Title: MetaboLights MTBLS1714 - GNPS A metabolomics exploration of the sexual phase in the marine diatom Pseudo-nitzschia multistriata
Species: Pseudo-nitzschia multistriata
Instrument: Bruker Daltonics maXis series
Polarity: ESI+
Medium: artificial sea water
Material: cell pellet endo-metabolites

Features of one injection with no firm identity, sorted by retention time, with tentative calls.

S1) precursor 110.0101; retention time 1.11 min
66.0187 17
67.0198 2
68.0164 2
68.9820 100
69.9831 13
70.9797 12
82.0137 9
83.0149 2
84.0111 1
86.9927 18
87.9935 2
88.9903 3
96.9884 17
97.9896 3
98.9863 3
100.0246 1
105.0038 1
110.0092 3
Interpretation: Probably not a sample metabolite as such: magnesium adduct ion, MgC3H4NO2+. Confidence 0.73.

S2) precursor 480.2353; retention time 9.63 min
86.0965 11 C5H12N+
125.0005 14 C2H6O4P+
184.0738 100 C5H15NO4P+
185.0774 7
319.1888 3
Interpretation: C21H39NO9P+; most likely C21H38NO9P as [M+H]+. No structure assigned. Likely class: Glycerophospholipids. Confidence 0.78.

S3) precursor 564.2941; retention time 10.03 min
86.0966 14 C5H12N+
98.9847 4 H4O4P+
104.1068 9 C5H14NO+
125.0003 12 C2H6O4P+
184.0736 100 C5H15NO4P+
185.0762 5
Interpretation: Best ion formula, uncertain: C26H47NO10P+. Confidence 0.63.

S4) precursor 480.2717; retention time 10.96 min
86.0963 17 C5H12N+
98.9845 5 H4O4P+
125.0000 15 C2H6O4P+
184.0737 100 C5H15NO4P+
185.0759 7
Interpretation: Best ion formula, uncertain: C22H43NO8P+. Likely class: Glycerophospholipids. Confidence 0.89.

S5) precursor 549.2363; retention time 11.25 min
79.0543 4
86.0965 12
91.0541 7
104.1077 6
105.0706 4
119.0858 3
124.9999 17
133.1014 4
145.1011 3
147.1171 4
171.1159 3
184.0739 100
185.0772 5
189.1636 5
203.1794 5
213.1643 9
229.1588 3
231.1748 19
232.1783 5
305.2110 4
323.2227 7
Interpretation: By mass alone: 91.0541 C7H7+, 86.0965 C5H12N+.

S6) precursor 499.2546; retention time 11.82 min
67.0541 20 C5H7+
77.0381 7 C6H5+
79.0540 21 C6H7+
81.0694 17 C6H9+
91.0541 46 C7H7+
93.0700 15 C7H9+
95.0486 9 C6H7O+
103.0395 11 C4H7O3+
105.0697 18 C8H9+
107.0864 10 C8H11+
113.0593 10 C6H9O2+
117.0699 14 C9H9+
119.0344 10 C4H7O4+
119.0858 31 C9H11+
121.0645 7 C8H9O+
129.0699 10 C10H9+
131.0859 22 C10H11+
133.1015 10 C10H13+
135.0808 7 C9H11O+
143.0864 9 C11H11+
149.0959 10 C10H13O+
157.1011 9 C12H13+
159.1171 7 C12H15+
161.0958 11 C11H13O+
187.0976 22 C9H15O4+
199.1480 17 C15H19+
203.0913 7 C9H15O5+
209.1322 10 C16H17+
227.1276 9 C12H19O4+
227.1436 24 C16H19O+
245.1535 31 C16H21O2+
301.1787 8
319.1908 100 C19H27O4+
320.1940 20
321.2059 10 C19H29O4+
337.2016 11 C19H29O5+
Interpretation: Best ion formula, uncertain: C25H39O10+. Confidence 0.80.

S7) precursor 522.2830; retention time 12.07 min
86.0964 21 C5H12N+
104.1074 17 C5H14NO+
124.9992 19 C2H6O4P+
184.0737 100 C5H15NO4P+
382.1619 11 C15H29NO8P+
Interpretation: Tentatively the lipid PC 16:1;O2 (C24H46NO10P, [M+H-H2O]+). Confidence 0.73.

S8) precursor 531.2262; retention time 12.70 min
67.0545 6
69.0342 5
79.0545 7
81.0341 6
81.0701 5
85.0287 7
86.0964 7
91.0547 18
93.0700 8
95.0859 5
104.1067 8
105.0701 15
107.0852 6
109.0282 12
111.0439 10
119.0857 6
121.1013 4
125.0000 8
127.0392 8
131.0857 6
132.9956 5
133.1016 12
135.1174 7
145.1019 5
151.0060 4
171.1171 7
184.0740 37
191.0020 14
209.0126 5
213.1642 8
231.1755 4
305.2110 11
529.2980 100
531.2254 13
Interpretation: By mass alone: 171.1171 C13H15+, 135.1174 C10H15+, 133.1016 C10H13+, 131.0857 C10H11+, 127.0392 C6H7O3+, 119.0857 C9H11+, 111.0439 C6H7O2+, 109.0282 C6H5O2+, 107.0852 C8H11+, 105.0701 C8H9+, 104.1067 C5H14NO+, 95.0859 C7H11+, 93.0700 C7H9+, 91.0547 C7H7+, 86.0964 C5H12N+, 85.0287 C4H5O2+, 79.0545 C6H7+, 67.0545 C5H7+. Commonly read as 91.0547 (benzyl or tropylium), though other structures fit.

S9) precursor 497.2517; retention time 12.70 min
67.0545 4
81.0701 12 C6H9+
93.0702 4 C7H9+
95.0859 7 C7H11+
98.9844 6 H4O4P+
109.1019 5 C8H13+
113.0960 12 C7H13O+
125.0967 4
141.1274 16 C9H17O+
155.1066 50 C9H15O2+
156.1109 6
205.1948 4 C15H25+
223.2058 48 C15H27O+
224.2099 9
233.1915 4
251.2009 20 C16H27O2+
325.2376 100 C19H33O4+
326.2409 17
Interpretation: Tentatively the lipid LPG 16:2;O (C22H41O10P, [M+H]+). Confidence 0.76.

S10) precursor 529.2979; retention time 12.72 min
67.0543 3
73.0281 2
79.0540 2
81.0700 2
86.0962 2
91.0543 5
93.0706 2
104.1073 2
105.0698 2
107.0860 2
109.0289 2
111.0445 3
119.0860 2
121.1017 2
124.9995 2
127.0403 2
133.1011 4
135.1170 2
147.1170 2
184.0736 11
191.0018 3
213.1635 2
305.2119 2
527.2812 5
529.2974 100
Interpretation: By mass alone: 147.1170 C11H15+, 135.1170 C10H15+, 133.1011 C10H13+, 121.1017 C9H13+, 119.0860 C9H11+, 111.0445 C6H7O2+, 109.0289 C6H5O2+, 107.0860 C8H11+, 105.0698 C8H9+, 104.1073 C5H14NO+, 91.0543 C7H7+, 86.0962 C5H12N+, 81.0700 C6H9+, 79.0540 C6H7+, 73.0281 C3H5O2+, 67.0543 C5H7+. Commonly read as 104.1073 (choline), 91.0543 (benzyl or tropylium), though other structures fit.

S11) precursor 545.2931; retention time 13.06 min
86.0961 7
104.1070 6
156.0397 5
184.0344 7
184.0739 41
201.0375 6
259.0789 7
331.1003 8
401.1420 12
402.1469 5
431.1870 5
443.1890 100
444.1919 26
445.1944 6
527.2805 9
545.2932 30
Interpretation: By mass alone: 104.1070 C5H14NO+, 86.0961 C5H12N+.

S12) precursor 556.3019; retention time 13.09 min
71.0728 5
79.0540 6 C6H7+
81.0698 5 C6H9+
86.0966 36 C5H12N+
91.0541 8 C7H7+
93.0698 9 C7H9+
104.1069 6 C5H14NO+
146.9816 20 C2H5NaO4P+
184.0733 22
371.2191 16
372.2244 5
373.2349 100
374.2389 24
375.2408 4
495.2107 8
496.2156 4
497.2267 90 C23H39NaO8P+ loss of C3H9N
498.2301 20
556.3003 27 C26H48NNaO8P+ (precursor)
Interpretation: Probably PC 18:2, C26H48NO8P, as [M+Na]+. Confidence 0.77.

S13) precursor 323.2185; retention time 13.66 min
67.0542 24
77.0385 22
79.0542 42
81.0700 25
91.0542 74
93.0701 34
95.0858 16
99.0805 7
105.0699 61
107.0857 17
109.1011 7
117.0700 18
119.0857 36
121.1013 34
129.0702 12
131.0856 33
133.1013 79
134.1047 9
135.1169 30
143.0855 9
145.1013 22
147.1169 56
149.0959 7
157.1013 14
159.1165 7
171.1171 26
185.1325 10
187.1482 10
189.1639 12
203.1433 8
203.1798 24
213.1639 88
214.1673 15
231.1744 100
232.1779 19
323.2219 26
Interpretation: By mass alone: 121.1013 C9H13+, 119.0857 C9H11+, 117.0700 C9H9+, 109.1011 C8H13+, 107.0857 C8H11+, 105.0699 C8H9+, 99.0805 C6H11O+, 95.0858 C7H11+, 93.0701 C7H9+, 91.0542 C7H7+, 81.0700 C6H9+, 79.0542 C6H7+, 77.0385 C6H5+, 67.0542 C5H7+. Commonly read as 91.0542 (benzyl or tropylium), though other structures fit.

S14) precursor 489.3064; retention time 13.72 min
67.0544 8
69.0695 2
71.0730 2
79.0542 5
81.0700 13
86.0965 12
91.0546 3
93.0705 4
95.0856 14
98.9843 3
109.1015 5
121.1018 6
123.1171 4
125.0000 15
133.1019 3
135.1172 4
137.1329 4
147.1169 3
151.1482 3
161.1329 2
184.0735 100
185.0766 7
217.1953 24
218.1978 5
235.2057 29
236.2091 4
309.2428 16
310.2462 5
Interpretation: Losses from the precursor: C6H12O6 to 309.2428. By mass alone: 121.1018 C9H13+, 109.1015 C8H13+, 95.0856 C7H11+, 86.0965 C5H12N+, 81.0700 C6H9+, 67.0544 C5H7+.

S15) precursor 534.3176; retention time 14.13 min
86.0965 11 C5H12N+
98.9834 3
104.1069 12 C5H14NO+
124.9998 13 C2H6O4P+
184.0735 100 C5H15NO4P+
185.0771 4
518.3222 5
534.3189 4 C26H49NO8P+ (precursor)
Interpretation: Probably PC 18:2, C26H48NO8P, as [M+H]+. Confidence 0.71.

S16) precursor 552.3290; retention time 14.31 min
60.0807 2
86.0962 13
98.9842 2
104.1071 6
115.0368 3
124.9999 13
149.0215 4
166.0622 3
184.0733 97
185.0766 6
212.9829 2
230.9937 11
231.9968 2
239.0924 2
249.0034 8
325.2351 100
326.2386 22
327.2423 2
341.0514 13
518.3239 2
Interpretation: Best ion formula, uncertain: C26H51NO9P+. A better scan would help confirm this.
